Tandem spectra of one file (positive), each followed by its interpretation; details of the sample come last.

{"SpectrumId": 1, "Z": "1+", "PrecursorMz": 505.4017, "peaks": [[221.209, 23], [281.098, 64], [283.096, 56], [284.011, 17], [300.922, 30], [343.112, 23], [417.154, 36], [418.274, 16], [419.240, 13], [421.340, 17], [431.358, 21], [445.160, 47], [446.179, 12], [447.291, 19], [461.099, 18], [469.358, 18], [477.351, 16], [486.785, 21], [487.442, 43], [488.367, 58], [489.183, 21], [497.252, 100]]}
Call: Tentative composition C30H53N2O4+. A better scan would help confirm this. Some main peaks are unassigned, so the spectrum may be mixed. Retention time: 15.0 min.

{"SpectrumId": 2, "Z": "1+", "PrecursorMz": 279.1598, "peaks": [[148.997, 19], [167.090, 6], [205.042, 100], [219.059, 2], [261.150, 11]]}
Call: Tentative composition C16H23O4+. A better scan would help confirm this. Some main peaks are unassigned, so the spectrum may be mixed. Retention time: 15.4 min.

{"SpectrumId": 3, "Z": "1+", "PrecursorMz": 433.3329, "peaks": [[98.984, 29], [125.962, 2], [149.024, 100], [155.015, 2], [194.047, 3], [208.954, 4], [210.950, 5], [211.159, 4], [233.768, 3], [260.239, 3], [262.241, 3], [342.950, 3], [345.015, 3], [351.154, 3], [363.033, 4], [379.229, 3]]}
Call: Tentative composition C27H45O4+. Retention time: 15.3 min.
Chance of each structure for C27H44O4 [M+H]+: 2-O-decyl 1-O-nonyl benzene-1,2-dicarboxylate, CCCCCCCCCCOC(=O)c1ccccc1C(=O)OCCCCCCCCC (16%); none of these (84%)
Peaks: 149.024 C8H5O3+

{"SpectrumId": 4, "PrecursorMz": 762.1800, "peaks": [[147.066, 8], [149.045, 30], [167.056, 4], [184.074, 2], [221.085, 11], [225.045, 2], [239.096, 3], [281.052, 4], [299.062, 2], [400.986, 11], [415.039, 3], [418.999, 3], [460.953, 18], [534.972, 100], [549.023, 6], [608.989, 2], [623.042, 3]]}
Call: Reads as siloxane background ion. A better scan would help confirm this. Retention time: 15.2 min.

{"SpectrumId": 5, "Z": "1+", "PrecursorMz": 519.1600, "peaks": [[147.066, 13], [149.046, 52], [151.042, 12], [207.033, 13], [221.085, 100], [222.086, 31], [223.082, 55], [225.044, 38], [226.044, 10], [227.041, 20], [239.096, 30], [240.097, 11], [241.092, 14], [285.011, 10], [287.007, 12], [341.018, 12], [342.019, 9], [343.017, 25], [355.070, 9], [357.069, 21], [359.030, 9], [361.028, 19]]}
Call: Reads as siloxane background ion. Retention time: 15.4 min.

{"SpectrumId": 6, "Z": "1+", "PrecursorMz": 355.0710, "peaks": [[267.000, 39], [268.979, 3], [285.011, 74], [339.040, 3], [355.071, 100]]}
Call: Reads as siloxane background ion. Retention time: 15.6 min.

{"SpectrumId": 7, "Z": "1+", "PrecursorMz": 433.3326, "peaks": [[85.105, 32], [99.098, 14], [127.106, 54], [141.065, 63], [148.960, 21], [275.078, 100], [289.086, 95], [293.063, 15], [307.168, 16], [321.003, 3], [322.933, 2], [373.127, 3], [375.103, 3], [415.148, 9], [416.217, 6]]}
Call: Tentative composition C27H45O4+. A better scan would help confirm this. Some main peaks are unassigned, so the spectrum may be mixed. Retention time: 14.8 min.

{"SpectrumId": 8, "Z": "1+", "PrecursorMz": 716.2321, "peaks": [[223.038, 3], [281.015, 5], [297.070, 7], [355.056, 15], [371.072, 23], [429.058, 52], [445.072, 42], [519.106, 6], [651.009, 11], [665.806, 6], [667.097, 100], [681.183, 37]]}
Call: Reads as siloxane background ion. A better scan would help confirm this. Retention time: 14.9 min.

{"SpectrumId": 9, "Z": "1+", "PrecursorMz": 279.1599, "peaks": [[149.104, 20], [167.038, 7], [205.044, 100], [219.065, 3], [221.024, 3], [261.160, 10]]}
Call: Composition C16H23O4+; not identified further. A better scan would help confirm this. Some main peaks are unassigned, so the spectrum may be mixed. Retention time: 14.8 min.

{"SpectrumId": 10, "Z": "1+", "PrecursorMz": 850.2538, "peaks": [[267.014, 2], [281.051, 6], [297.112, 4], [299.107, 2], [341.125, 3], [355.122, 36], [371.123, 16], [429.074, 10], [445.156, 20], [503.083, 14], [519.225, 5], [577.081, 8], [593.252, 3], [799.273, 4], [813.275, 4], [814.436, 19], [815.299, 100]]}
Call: Reads as siloxane background ion. A better scan would help confirm this. Retention time: 15.7 min.

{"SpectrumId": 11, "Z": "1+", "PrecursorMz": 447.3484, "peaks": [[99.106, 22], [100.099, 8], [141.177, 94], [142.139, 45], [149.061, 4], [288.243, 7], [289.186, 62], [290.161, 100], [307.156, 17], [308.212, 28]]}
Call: Tentative composition C28H47O4+. A better scan would help confirm this. Some main peaks are unassigned, so the spectrum may be mixed. Retention time: 15.3 min.

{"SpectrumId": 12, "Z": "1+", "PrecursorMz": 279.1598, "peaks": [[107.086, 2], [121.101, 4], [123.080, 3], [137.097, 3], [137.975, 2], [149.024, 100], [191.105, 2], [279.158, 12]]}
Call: [M+H]+ of C16H22O4; a weak lead is Diisobutyl phthalate, CC(C)COC(=O)c1ccccc1C(=O)OCC(C)C or something close to it. Retention time: 15.2 min.
Chance of each structure for C16H22O4 [M+H]+: Diisobutyl phthalate, CC(C)COC(=O)c1ccccc1C(=O)OCC(C)C (66%); Dibutyl phthalate, CCCCOC(=O)c1ccccc1C(=O)OCCCC (5%); Octyl hydrogen phthalate, CCCCCCCCOC(=O)c1ccccc1C(=O)O (3%); none of these (26%)
Peaks: 279.158 precursor; 149.024 C8H5O3+

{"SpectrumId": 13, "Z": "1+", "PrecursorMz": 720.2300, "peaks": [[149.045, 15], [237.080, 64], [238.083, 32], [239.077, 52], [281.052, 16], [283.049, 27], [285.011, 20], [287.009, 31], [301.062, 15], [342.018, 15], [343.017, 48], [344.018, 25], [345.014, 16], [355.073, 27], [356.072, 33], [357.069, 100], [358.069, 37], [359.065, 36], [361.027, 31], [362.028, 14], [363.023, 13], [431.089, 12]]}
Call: Tentative formulas, best first: C37H38NO14+ (score 0.14, explains 100%). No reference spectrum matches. Retention time: 15.0 min.

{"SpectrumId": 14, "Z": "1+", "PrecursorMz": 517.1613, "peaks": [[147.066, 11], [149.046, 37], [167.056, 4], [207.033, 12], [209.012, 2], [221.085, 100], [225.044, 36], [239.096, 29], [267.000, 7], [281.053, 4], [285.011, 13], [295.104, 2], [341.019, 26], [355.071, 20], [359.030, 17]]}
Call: Reads as siloxane background ion. Retention time: 15.3 min.

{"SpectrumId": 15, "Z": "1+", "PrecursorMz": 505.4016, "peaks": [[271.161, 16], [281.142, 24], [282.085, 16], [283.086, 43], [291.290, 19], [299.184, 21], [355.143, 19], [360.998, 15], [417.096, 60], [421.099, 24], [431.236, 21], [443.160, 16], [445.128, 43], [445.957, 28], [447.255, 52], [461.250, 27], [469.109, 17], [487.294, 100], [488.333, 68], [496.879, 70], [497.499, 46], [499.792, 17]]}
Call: Tentative composition C30H53N2O4+. A better scan would help confirm this. Some main peaks are unassigned, so the spectrum may be mixed. Retention time: 15.7 min.

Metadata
Instrument: LTQ Velos ETD
Run type: blank
Method: LC-MS/MS lipidomics, positive mode
Project: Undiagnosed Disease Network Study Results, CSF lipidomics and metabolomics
